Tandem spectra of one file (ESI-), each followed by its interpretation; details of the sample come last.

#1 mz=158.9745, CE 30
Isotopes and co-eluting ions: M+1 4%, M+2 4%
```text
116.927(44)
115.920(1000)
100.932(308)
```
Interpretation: Likely inorganic or metal-containing ion. It comes off at 7.2 min.

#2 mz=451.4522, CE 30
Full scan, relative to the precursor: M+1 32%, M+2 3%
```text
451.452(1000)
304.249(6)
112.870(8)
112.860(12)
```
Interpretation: Ion formula probably C30H59O2-. A better scan would help confirm this. It comes off at 7.2 min.

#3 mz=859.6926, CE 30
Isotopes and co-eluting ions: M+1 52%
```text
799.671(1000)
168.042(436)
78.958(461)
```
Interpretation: C48H96N2O8P-; most likely C47H95N2O6P as [M+HCOO]-. No structure assigned. It comes off at 7.2 min.
Peaks: 168.042: C4H11NO4P- | 799.671: C46H92N2O6P- (loss of C2H4O2)

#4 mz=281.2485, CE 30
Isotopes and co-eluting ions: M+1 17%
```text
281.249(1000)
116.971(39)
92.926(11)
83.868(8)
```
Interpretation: Likely inorganic or metal-containing ion. A better scan would help confirm this. It comes off at 7.2 min.

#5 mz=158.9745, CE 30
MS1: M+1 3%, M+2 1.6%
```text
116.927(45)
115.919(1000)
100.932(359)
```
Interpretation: Likely inorganic or metal-containing ion. It comes off at 7.2 min.

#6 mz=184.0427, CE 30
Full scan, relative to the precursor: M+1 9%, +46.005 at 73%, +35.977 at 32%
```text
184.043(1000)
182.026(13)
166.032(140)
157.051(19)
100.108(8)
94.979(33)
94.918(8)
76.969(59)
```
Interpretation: Losses from the precursor: H2O to 166.032. No formula scored well. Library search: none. It comes off at 7.2 min.

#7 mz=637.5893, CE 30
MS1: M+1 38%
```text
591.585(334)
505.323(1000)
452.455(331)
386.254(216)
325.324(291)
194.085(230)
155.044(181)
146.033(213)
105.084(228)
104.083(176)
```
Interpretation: Ion formula probably C39H77N2O4-. Much of the strong signal is not assigned to this ion. It comes off at 7.2 min.

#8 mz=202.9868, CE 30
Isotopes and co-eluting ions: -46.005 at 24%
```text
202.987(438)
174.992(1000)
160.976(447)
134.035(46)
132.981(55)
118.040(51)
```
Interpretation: Losses from the precursor: CO to 174.992, C2H2O to 160.976. Candidate ion formulas, none certain: C6H4ClN2O4- 0.36. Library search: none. It comes off at 7.2 min.

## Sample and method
Organism: Homo sapiens
Acquired on: Thermo Q Exactive HF hybrid Orbitrap
Run details: genotype: HADHA mutant; material: iPSC-derived cardiomyocytes; treatment: fatty acid supplementation; time: 6 days; mass range: lowmz; method: reversed phase C18, negative mode
Dataset: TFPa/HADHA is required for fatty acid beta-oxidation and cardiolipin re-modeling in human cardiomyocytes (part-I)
